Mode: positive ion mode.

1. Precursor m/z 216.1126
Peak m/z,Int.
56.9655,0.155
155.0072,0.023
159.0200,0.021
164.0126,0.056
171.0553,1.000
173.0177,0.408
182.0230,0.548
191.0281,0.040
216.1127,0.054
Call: The ion is C12H14N3O+. A better scan would help confirm this. Much of the strong signal is not assigned to this ion. Eluted at 404 s.

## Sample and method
Instrument: Q Exactive HF
Preparation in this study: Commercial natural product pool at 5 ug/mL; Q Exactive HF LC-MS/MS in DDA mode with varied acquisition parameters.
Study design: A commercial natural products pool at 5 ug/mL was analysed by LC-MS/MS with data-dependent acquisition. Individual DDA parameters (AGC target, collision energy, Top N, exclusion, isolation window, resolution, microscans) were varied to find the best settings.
Run details: material: commercial natural products pool; method: DDA, MS2 resolution 30K; dose: 5 ug/mL
Data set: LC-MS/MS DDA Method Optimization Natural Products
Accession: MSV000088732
